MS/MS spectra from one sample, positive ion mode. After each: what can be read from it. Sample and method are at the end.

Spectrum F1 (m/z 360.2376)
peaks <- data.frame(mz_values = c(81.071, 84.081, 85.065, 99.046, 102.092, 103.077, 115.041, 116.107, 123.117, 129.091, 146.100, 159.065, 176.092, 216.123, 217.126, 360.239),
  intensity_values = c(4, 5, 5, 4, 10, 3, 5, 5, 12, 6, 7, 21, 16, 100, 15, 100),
  assignment = c(NA, "C5H10N+", "C5H9O+", NA, "C5H12NO+", NA, NA, "C6H14NO+", NA, "C7H13O2+", NA, "C7H11O4+", "C7H14NO4+ (C11H20O2 lost)", "C10H18NO4+ (C8H16O2 lost)", NA, "C18H34NO6+ (precursor)"))
Best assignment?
Tentative composition C18H34NO6+. RT = 106 s

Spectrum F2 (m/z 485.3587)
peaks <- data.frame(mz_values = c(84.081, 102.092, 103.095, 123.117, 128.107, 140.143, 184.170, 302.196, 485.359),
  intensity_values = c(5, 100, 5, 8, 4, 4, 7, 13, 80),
  assignment = c("C5H10N+ tetrahydropyridinium (piperidine type)", "C5H12NO+", NA, NA, "C7H14NO+", NA, "C11H22NO+", "C15H28NO5+ (C11H21NO lost)", "C26H49N2O6+ (precursor)"))
Identity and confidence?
Likely CC1(C)CC(OC(=O)CCC(=O)OC2CC(C)(C)N(CCO)C(C)(C)C2)CC(C)(C)N1CCO (C26H48N2O6, [M+H]+). Likely class: Piperidines. RT = 113 s.
Ranked candidates for C26H48N2O6 [M+H]+: CC1(C)CC(OC(=O)CCC(=O)OC2CC(C)(C)N(CCO)C(C)(C)C2)CC(C)(C)N1CCO: 0.72; CCON1C(C)(C)CC(OC(=O)CCC(=O)OC2CC(C)(C)N(OCC)C(C)(C)C2)CC1(C)C: 0.04; not listed: 0.24

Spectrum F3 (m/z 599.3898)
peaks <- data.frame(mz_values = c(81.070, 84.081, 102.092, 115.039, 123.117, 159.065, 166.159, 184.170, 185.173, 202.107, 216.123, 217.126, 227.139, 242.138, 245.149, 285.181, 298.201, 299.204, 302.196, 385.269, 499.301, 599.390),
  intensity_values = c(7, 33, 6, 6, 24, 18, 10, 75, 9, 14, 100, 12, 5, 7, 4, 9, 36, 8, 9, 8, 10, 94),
  assignment = c("C6H9+", "C5H10N+", "C5H12NO+", "C5H7O3+", NA, "C7H11O4+", "C11H20N+", "C11H22NO+", NA, "C9H16NO4+", "C10H18NO4+", NA, "C11H19N2O3+", "C12H20NO4+", NA, "C14H25N2O4+", "C16H28NO4+", NA, "C15H28NO5+", "C20H37N2O5+", "C25H43N2O8+ (C6H12O lost)", "C31H55N2O9+ (precursor)"))
Annotation?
Tentative composition C31H55N2O9+. RT = 125 s

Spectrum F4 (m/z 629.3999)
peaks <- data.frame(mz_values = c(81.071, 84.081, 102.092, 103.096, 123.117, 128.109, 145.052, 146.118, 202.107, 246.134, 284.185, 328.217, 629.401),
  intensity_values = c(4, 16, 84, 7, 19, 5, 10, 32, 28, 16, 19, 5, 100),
  assignment = c("C6H9+", "C5H10N+", "C5H12NO+", NA, NA, NA, NA, "C7H16NO2+", "C9H16NO4+", "C11H20NO5+", "C15H26NO4+", NA, "C32H57N2O10+ (precursor)"))
What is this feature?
Tentative composition C32H57N2O10+. RT = 124 s.
Ranked candidates for C32H56N2O10 [M+H]+: CC1(C)CC(OC(=O)CCC(=O)OCCOC(=O)CCC(=O)OC2CC(C)(C)N(CCO)C(C)(C)C2)CC(C)(C)N1CCO (in silico): 0.14; not listed: 0.86

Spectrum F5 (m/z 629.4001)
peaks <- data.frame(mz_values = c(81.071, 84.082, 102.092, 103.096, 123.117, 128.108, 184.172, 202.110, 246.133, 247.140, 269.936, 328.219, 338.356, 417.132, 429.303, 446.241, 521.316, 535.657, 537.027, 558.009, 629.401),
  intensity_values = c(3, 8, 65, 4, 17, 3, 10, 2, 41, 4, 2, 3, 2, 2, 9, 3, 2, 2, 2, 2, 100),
  assignment = c("C6H9+", NA, "C5H12NO+", NA, NA, NA, NA, NA, "C11H20NO5+", NA, NA, NA, NA, NA, NA, "C21H36NO9+ (C11H21NO lost)", NA, NA, NA, NA, "C32H57N2O10+ (precursor)"))
Annotation?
Tentative composition C32H57N2O10+. RT = 130 s.
Ranked candidates for C32H56N2O10 [M+H]+: CC1(C)CC(OC(=O)CCC(=O)OCCOC(=O)CCC(=O)OC2CC(C)(C)N(CCO)C(C)(C)C2)CC(C)(C)N1CCO (in silico): 0.14; not listed: 0.86

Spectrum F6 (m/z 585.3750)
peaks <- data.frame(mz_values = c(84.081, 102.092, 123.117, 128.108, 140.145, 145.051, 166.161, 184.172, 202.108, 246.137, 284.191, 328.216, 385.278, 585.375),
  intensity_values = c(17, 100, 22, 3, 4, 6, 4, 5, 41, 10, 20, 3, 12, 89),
  assignment = c("C5H10N+", "C5H12NO+", NA, NA, "C9H18N+", NA, NA, NA, "C9H16NO4+", "C14H18N2O2+•", "C18H24N2O+•", NA, NA, "C30H53N2O9+ (precursor)"))
Which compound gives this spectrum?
Tentative composition C30H53N2O9+. RT = 124 s.
Ranked candidates for C30H52N2O9 [M+H]+: CC1(C)CC(OC(=O)CCC(=O)OC2CC(C)(C)N(CCOC(=O)CCC(=O)O)C(C)(C)C2)CC(C)(C)N1CCO (in silico): 0.10; not listed: 0.90

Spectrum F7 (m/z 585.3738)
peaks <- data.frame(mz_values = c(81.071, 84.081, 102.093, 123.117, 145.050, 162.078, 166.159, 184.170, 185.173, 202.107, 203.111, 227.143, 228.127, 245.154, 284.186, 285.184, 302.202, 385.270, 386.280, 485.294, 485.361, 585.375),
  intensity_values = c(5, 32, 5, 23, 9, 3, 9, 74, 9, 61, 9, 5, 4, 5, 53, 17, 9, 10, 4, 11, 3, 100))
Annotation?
Small ions: 166.159 C11H20N+, 84.081 C5H10N+. No confident formula. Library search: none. RT = 107 s

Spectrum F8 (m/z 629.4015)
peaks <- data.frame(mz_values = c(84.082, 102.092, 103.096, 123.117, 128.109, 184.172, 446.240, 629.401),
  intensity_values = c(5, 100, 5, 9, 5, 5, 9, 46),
  assignment = c(NA, "C5H12NO+", NA, NA, NA, NA, "C21H36NO9+ (C11H21NO lost)", "C32H57N2O10+ (precursor)"))
Annotation?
Tentative composition C32H57N2O10+. RT = 136 s.
Ranked candidates for C32H56N2O10 [M+H]+: CC1(C)CC(OC(=O)CCC(=O)OCCOC(=O)CCC(=O)OC2CC(C)(C)N(CCO)C(C)(C)C2)CC(C)(C)N1CCO (in silico): 0.14; not listed: 0.86

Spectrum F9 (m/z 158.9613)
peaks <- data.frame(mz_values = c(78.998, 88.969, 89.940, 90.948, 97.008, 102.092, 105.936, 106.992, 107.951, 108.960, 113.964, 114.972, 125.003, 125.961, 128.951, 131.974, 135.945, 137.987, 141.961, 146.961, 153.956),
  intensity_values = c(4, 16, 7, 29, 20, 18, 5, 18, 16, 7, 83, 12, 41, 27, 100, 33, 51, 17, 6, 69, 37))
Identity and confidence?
Likely inorganic or metal-containing ion. RT = 108 s

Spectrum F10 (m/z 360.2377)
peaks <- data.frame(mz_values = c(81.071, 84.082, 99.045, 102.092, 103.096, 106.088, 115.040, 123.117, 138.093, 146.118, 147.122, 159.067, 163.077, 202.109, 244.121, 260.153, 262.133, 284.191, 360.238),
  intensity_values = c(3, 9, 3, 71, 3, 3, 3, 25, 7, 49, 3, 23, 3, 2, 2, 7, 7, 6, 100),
  assignment = c("C6H9+", NA, "C5H7O2+", "C5H12NO+", NA, NA, "C5H7O3+", NA, NA, "C7H16NO2+", NA, "C10H9NO+•", "C10H11O2+ (C8H23NO4 lost)", NA, NA, NA, NA, NA, "C18H34NO6+ (precursor)"))
What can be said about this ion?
Ion C18H34NO6+, likely [M+H]+ of C18H33NO6; structure open. Likely class: Fatty Acyls. This scan alone may not settle the call. RT = 128 s.
Ranked candidates for C18H33NO6 [M+H]+: COC(=O)CCC(=O)OCCOCCN1C(C)(C)CC(O)CC1(C)C (in silico): 0.11; COC(=O)CCC(=O)OC1CC(C)(C)N(OCC(C)(C)O)C(C)(C)C1: 0.06; not listed: 0.83

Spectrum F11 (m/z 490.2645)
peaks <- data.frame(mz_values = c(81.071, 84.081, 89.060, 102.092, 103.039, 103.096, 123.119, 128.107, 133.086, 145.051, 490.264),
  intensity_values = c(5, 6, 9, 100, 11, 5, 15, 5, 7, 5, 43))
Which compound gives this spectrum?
Tentative formulas, best first: C23H40NO10+ (67% of fragment height). If C23H40NO10+: peaks explained: 133.086 C6H13O3+, 103.039 C4H7O3+, 89.060 C4H9O2+. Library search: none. RT = 137 s

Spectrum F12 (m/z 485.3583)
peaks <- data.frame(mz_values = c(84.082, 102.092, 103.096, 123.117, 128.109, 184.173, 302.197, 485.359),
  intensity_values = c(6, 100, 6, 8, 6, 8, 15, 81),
  assignment = c(NA, "C5H12NO+", NA, NA, NA, NA, "C15H28NO5+ (C11H21NO lost)", "C26H49N2O6+ (precursor)"))
Which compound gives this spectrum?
Likely CC1(C)CC(OC(=O)CCC(=O)OC2CC(C)(C)N(CCO)C(C)(C)C2)CC(C)(C)N1CCO (C26H48N2O6, [M+H]+). Likely class: Piperidines. RT = 119 s.
Ranked candidates for C26H48N2O6 [M+H]+: CC1(C)CC(OC(=O)CCC(=O)OC2CC(C)(C)N(CCO)C(C)(C)C2)CC(C)(C)N1CCO: 0.72; CCON1C(C)(C)CC(OC(=O)CCC(=O)OC2CC(C)(C)N(OCC)C(C)(C)C2)CC1(C)C: 0.04; not listed: 0.24

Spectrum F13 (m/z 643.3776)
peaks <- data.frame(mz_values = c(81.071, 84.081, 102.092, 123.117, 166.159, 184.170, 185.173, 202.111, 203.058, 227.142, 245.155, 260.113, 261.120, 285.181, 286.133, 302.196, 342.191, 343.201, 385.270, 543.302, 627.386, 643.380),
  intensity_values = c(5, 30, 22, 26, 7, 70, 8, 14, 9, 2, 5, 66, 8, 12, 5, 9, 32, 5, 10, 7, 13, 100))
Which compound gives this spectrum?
Small ions: 166.159 C11H20N+, 102.092 C5H12NO+, 84.081 C5H10N+. No confident formula. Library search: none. RT = 115 s

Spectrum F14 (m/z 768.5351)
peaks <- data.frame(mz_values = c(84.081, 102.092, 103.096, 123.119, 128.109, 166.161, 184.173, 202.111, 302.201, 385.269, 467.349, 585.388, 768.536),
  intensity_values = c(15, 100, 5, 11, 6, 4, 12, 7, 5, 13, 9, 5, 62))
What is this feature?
Small ions: 102.092 C5H12NO+, 84.081 C5H10N+. No confident formula. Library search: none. RT = 131 s

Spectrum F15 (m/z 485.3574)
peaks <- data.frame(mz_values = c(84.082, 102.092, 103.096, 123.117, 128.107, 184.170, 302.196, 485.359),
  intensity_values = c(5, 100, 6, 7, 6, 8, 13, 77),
  assignment = c(NA, "C5H12NO+", NA, NA, "C7H14NO+", "C11H22NO+", "C15H28NO5+ (C11H21NO lost)", "C26H49N2O6+ (precursor)"))
Best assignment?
Likely CC1(C)CC(OC(=O)CCC(=O)OC2CC(C)(C)N(CCO)C(C)(C)C2)CC(C)(C)N1CCO (C26H48N2O6, [M+H]+). Likely class: Piperidines. RT = 108 s.
Ranked candidates for C26H48N2O6 [M+H]+: CC1(C)CC(OC(=O)CCC(=O)OC2CC(C)(C)N(CCO)C(C)(C)C2)CC(C)(C)N1CCO: 0.72; CCON1C(C)(C)CC(OC(=O)CCC(=O)OC2CC(C)(C)N(OCC)C(C)(C)C2)CC1(C)C: 0.04; not listed: 0.24

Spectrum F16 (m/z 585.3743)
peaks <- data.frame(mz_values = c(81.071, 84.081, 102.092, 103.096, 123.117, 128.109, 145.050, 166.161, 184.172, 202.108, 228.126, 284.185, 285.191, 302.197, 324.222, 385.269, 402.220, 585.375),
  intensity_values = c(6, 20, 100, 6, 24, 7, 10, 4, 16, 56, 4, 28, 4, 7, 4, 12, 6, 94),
  assignment = c(NA, "C5H10N+", "C5H12NO+", NA, NA, NA, "C6H9O4+", NA, NA, "C9H16NO4+", NA, "C15H26NO4+", NA, "C15H28NO5+", NA, NA, NA, "C30H53N2O9+ (precursor)"))
Identity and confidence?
Tentative composition C30H53N2O9+. RT = 112 s.
Ranked candidates for C30H52N2O9 [M+H]+: CC1(C)CC(OC(=O)CCC(=O)OC2CC(C)(C)N(CCOC(=O)CCC(=O)O)C(C)(C)C2)CC(C)(C)N1CCO (in silico): 0.10; not listed: 0.90

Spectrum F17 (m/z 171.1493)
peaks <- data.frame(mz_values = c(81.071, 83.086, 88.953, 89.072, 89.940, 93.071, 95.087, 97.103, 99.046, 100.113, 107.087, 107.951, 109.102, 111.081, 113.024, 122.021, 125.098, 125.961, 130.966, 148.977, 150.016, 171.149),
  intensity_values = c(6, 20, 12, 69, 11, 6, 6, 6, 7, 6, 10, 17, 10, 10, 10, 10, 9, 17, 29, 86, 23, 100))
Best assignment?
Tentative composition C9H19N2O+. Much of the strong signal is not assigned to this ion. RT = 120 s

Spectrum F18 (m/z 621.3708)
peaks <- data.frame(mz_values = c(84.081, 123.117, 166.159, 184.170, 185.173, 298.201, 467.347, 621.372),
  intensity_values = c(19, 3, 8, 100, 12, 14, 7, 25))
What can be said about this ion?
Small ions: 166.159 C11H20N+, 84.081 C5H10N+. No confident formula. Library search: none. RT = 126 s

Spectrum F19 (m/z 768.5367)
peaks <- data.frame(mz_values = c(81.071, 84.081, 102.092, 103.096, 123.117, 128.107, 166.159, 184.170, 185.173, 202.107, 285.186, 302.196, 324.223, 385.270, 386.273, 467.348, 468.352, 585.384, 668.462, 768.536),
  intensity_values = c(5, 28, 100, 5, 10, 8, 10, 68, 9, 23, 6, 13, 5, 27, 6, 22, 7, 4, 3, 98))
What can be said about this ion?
Small ions: 166.159 C11H20N+, 102.092 C5H12NO+, 84.081 C5H10N+, 81.071 C6H9+. No confident formula. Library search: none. RT = 119 s

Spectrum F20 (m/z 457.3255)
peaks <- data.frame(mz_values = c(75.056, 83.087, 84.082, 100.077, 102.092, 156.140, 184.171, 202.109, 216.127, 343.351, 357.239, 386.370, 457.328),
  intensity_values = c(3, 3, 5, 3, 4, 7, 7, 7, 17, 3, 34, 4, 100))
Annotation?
Small ions: 102.092 C5H12NO+, 75.056 C2H7N2O+. No confident formula. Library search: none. RT = 116 s

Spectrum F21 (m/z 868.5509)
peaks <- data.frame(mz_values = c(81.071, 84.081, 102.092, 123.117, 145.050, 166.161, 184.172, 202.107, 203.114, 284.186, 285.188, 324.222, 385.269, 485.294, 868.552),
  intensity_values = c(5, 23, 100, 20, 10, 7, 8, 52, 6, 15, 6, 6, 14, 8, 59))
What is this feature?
Small ions: 102.092 C5H12NO+, 84.081 C5H10N+, 81.071 C6H9+. No confident formula. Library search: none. RT = 136 s

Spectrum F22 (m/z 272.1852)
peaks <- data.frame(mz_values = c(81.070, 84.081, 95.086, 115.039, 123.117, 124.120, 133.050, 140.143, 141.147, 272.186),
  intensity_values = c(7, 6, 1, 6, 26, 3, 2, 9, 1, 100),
  assignment = c("C6H9+ (C8H17NO4 lost)", "C5H10N+ (C9H16O4 lost)", NA, "C5H7O3+ (C9H19NO lost)", NA, NA, "C5H9O4+ (C9H17N lost)", "C9H18N+ (C5H8O4 lost)", NA, "C14H26NO4+ (precursor)"))
What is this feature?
[M+H]+ of C14H25NO4; a weak lead is COC(=O)CCC(=O)OC1CC(C)(C)NC(C)(C)C1 or something close to it. RT = 113 s.
Ranked candidates for C14H25NO4 [M+H]+: COC(=O)CCC(=O)OC1CC(C)(C)NC(C)(C)C1: 0.28; CC1(C)CC(OC(=O)CCCC(=O)O)CC(C)(C)N1: 0.28; not listed: 0.44

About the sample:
Listed for the study as a whole: Homo sapiens, environmental samples
Acquired on: Orbitrap (Q-Exactive)
Preparation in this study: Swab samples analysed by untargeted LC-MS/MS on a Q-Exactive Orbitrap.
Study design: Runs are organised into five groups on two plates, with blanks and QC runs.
Material: swab
